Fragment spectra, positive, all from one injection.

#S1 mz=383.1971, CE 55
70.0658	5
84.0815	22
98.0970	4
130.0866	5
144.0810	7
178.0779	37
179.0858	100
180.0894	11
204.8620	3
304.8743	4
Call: Fragments: 179.0858 C14H11+, 144.0810 C10H10N+, 130.0866 C6H12NO2+, 98.0970 C6H12N+, 84.0815 C5H10N+, 70.0658 C4H8N+. C22H27N2O4+; most likely C22H26N2O4 as [M+H]+. No structure assigned. Class: Fluorenes. It comes off at 370 s.

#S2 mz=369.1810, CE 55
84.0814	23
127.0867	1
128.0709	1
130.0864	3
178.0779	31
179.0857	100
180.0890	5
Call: Peaks explained: 179.0857 C14H11+, 84.0814 C5H10N+. C21H25N2O4+; most likely C21H24N2O4 as [M+H]+. No structure assigned. Class: Fluorenes. It comes off at 371 s.
Chance of each structure for C21H24N2O4 [M+H]+: NC(CCCCNC(=O)OCC1c2ccccc2-c2ccccc21)C(=O)O: 0.30; Fmoc-Lys-OH, NCCCCC(NC(=O)OCC1c2ccccc2-c2ccccc21)C(=O)O: 0.27; none of these: 0.43

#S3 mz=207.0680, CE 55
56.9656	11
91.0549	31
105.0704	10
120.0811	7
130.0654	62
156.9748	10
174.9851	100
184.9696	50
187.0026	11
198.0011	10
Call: Low-mass fragments fit 130.0654 C9H8N+, 120.0811 C8H10N+, 105.0704 C8H9+, 91.0549 C7H7+. It comes off at 368 s.

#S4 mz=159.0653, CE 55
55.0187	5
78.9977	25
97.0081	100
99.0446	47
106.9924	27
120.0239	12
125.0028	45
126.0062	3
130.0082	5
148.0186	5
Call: Losses from the precursor: C2H4O2 to 99.0446. Peaks explained: 99.0446 C5H7O2+, 55.0187 C3H3O+. Tentative composition C7H11O4+. Some main peaks are unassigned, so the spectrum may be mixed. The spectrum may be mixed. It comes off at 373 s.

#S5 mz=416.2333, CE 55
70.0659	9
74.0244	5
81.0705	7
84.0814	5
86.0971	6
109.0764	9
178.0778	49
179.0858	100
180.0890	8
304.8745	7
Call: Fragments: 179.0858 C14H11+, 109.0764 C6H9N2+, 86.0971 C5H12N+, 81.0705 C6H9+, 74.0244 C2H4NO2+, 70.0659 C4H8N+. Tentative composition C26H30N3O2+. It comes off at 370 s.

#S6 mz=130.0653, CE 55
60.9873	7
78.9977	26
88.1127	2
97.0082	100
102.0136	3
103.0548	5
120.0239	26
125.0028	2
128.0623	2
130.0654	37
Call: Ion formula C9H8N+; adduct and structure open. Some main peaks are unassigned, so the spectrum may be mixed. The spectrum may be mixed. It comes off at 374 s.

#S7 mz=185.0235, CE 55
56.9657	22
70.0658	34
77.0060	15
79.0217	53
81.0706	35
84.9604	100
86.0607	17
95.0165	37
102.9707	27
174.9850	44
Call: No confident match or formula. It comes off at 368 s.

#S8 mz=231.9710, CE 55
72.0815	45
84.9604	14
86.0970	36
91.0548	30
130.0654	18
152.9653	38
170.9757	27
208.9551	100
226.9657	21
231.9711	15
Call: Unassigned. The spectrum may be mixed. It comes off at 372 s.

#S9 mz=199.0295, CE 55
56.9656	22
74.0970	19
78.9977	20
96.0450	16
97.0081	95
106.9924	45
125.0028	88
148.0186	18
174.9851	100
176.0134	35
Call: Low-mass fragments fit 96.0450 C5H6NO+. It comes off at 368 s.

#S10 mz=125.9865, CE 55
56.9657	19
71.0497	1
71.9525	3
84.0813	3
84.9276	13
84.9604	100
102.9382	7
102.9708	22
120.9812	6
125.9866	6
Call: Probably not a sample metabolite as such: calcium adduct ion, CaC3H4NO2+. It comes off at 372 s.

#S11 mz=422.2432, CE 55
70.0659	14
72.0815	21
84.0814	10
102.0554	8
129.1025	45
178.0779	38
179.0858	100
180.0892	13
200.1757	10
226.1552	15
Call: Low-mass fragments fit 129.1025 C6H13N2O+, 102.0554 C4H8NO2+, 84.0814 C5H10N+, 72.0815 C4H10N+, 70.0659 C4H8N+. It comes off at 370 s.

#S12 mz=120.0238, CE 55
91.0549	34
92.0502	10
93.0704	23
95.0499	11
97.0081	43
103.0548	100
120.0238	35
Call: Unassigned. It comes off at 372 s.

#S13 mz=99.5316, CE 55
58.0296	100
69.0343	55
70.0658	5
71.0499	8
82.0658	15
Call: No confident match or formula. The spectrum may be mixed. It comes off at 374 s.

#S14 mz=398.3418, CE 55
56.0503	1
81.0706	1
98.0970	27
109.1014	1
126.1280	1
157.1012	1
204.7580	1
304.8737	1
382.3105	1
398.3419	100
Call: Main product ions: 126.1280 C8H16N+, 98.0970 C6H12N+, 81.0706 C6H9+. Tentatively Solanidine, CC1CCC2C(C)C3C(CC4C5CC=C6CC(O)CCC6(C)C5CCC43C)N2C1 or a related isomer (C27H43NO, [M+H]+). Class: Steroids and steroid derivatives. It comes off at 367 s.
Chance of each structure for C27H43NO [M+H]+: Solanidine, CC1CCC2C(C)C3C(CC4C5CC=C6CC(O)CCC6(C)C5CCC43C)N2C1: 0.48; CC1CCC2C(C)C3(C)C4CCC5C(CC=C6CC(O)CCC65C)C4CC3N2C1: 0.07; CC1CCC2C(C)C3CCC4C5CC=C6CC(O)CCC6(C)C5CCC34CN2C1: 0.06; Veralinine, CC1CCC(C(C)C2(C)CCC3C2=CCC2C3CC=C3CC(O)CCC32C)NC1: 0.05; CC1CCC2C(C)C3CCC4C(CC5C4CC=C4CC(O)CCC45C)C3CN2C1: 0.04; none of these: 0.30

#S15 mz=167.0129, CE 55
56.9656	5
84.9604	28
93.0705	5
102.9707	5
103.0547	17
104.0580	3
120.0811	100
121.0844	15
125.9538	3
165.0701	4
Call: Unassigned. It comes off at 370 s.

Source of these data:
Source: Bacteroides thetaiotaomicron
Instrument: Thermo Q-Exactive HF
Preparation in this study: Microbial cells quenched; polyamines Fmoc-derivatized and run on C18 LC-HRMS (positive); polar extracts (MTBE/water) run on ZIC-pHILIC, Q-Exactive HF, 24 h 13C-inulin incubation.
Material: microbial cells
Time: 24 h
Method: Fmoc-derivatization-LC-HRMS
Treatment: 13C-labelled inulin tracer
Strain: ATCC 29148
Data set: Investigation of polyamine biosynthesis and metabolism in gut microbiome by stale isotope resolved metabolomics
